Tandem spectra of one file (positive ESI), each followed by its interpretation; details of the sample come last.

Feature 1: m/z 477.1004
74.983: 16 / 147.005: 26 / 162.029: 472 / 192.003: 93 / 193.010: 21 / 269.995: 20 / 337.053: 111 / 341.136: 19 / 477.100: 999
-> No annotation. Retention 1.3 min.

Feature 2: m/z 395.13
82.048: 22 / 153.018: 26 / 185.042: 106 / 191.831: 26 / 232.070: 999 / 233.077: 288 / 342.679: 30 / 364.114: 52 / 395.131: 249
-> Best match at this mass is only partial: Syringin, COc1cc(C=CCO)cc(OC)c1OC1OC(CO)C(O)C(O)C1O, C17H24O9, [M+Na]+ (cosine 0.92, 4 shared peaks). Retention 1.3 min.

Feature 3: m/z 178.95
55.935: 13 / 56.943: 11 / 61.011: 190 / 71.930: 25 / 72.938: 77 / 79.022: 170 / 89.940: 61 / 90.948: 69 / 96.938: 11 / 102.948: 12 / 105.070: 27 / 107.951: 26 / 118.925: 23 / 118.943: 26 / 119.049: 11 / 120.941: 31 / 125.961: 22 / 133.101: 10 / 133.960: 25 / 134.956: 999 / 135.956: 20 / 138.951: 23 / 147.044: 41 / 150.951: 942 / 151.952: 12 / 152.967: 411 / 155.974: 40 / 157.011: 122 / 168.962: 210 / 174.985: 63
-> Likely inorganic or metal-containing ion. Retention 1.4 min.

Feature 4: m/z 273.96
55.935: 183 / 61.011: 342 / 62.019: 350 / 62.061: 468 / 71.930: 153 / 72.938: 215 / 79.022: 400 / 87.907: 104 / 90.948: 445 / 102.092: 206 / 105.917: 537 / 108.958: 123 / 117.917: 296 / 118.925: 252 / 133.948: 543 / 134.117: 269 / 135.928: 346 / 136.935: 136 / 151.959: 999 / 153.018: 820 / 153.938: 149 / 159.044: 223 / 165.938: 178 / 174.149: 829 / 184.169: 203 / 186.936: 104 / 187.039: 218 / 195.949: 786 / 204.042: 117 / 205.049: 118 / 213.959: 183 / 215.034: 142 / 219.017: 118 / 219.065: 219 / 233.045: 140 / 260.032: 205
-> Likely inorganic or metal-containing ion. Retention 1.3 min.

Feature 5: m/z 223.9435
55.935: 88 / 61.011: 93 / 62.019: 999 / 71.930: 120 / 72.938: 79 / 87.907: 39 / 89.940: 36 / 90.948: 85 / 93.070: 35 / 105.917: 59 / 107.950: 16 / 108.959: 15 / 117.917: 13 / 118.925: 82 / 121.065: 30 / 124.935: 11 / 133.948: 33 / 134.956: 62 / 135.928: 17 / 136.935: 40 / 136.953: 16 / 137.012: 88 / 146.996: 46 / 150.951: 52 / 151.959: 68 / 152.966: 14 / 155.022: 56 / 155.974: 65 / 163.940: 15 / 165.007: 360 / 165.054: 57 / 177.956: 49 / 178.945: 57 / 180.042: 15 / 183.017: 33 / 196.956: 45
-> Likely inorganic or metal-containing ion. Retention 1.4 min.

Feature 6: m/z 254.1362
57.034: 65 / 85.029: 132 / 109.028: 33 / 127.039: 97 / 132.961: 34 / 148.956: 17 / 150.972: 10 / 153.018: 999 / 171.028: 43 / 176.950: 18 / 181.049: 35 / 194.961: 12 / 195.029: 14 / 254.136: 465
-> By mass alone: 85.029 C4H5O2+. Retention 1.4 min.

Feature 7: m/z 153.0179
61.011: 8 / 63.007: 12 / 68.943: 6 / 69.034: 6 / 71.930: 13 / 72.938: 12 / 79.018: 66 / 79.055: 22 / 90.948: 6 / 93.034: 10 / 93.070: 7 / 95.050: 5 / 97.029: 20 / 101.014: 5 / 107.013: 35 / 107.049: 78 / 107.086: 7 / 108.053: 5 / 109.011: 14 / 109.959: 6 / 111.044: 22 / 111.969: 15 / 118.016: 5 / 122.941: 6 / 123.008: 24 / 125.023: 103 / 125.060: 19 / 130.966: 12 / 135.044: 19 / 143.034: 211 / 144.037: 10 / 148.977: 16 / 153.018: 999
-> By mass alone: 125.023 C6H5O3+, 97.029 C5H5O2+, 79.018 C5H3O+. Retention 1.3 min.

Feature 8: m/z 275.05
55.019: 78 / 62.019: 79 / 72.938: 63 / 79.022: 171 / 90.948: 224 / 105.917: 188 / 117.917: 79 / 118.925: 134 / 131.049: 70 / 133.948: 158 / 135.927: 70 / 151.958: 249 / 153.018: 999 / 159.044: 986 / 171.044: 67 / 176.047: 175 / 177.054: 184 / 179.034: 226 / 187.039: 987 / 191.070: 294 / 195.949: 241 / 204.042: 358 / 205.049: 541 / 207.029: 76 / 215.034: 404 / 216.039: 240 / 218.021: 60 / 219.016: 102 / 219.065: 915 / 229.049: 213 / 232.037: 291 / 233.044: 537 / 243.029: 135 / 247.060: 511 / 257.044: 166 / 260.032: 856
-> Likely calcium adduct ion: CaC9H17NO4S+. Retention 1.3 min.

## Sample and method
Species: Euphorbiaceae
MS platform: Q-Exactive Plus
Preparation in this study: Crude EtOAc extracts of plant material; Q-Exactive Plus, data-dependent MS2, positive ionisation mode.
Method: Q-Exactive Plus, ddMS2, positive mode
Setting: New Caledonia
Extract: ethyl acetate
Material: plant crude extract
Title: New Caledonian Euphorbiaceae part1
